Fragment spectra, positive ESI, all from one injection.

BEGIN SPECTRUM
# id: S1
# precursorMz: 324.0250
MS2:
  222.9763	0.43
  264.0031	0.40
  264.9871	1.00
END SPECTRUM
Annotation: Candidate ion formulas, none certain: C8H16KNO8P+ (score 0.10, explains 100%). Precursor loses C2H4O2 to 264.0031. Eluted at 89.8 min.

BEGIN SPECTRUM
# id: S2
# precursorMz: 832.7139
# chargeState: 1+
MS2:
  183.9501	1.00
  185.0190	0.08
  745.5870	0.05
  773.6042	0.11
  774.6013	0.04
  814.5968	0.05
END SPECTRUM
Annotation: Ion formula probably C50H94N3O6+. Another ion of the same compound would help confirm this. Some main peaks are unassigned, so the spectrum may be mixed. Eluted at 89.9 min.

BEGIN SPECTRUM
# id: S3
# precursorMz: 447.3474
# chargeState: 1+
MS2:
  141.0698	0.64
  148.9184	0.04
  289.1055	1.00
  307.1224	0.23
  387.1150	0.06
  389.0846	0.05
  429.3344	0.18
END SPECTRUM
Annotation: Ion formula probably C28H47O4+. Eluted at 89.7 min.

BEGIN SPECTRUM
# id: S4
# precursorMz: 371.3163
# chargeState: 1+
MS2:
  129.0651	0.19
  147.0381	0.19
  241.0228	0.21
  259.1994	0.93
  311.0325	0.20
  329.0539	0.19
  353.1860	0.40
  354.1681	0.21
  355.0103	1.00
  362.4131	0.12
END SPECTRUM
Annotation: Ion formula C22H43O4+; adduct and structure open. This scan alone may not settle the call. Some main peaks are unassigned, so the spectrum may be mixed. Eluted at 90.1 min.

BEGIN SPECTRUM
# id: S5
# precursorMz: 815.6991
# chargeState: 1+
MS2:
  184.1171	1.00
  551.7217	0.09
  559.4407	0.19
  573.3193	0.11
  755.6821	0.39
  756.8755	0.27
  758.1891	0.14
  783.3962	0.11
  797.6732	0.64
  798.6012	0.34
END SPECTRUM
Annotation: Ion formula probably C47H96N2O6P+. Eluted at 89.7 min.

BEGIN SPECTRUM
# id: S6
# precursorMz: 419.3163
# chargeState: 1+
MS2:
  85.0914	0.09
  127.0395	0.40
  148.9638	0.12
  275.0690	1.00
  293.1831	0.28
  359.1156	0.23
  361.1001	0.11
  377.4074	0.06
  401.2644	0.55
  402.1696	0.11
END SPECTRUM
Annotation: Ion formula probably C26H43O4+. Some main peaks are unassigned, so the spectrum may be mixed. Eluted at 90.0 min.

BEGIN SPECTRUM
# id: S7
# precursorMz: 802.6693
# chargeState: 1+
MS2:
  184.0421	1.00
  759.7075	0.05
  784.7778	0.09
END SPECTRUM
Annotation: Ion formula probably C46H93NO7P+. This scan alone may not settle the call. Eluted at 89.9 min.

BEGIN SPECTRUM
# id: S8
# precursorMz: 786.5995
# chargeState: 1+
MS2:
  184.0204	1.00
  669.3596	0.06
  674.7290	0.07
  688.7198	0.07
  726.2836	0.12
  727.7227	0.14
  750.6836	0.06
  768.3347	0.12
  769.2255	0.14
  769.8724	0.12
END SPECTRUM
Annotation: Ion formula probably C44H85NO8P+. Eluted at 90.1 min.

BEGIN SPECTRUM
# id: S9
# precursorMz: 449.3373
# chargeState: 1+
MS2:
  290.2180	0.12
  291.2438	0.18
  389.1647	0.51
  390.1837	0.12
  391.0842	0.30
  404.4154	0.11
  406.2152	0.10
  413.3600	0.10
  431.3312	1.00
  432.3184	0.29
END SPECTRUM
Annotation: Ion formula probably C26H45N2O4+. Eluted at 90.0 min.

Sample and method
Sample origin: Homo sapiens
MS platform: LTQ Orbitrap Velos
Strain: Calu-3
Treatment: mock infection
Method: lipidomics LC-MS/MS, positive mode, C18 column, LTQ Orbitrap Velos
Time: 12 h
Material: cultured lung cells, lipid extract
Extract: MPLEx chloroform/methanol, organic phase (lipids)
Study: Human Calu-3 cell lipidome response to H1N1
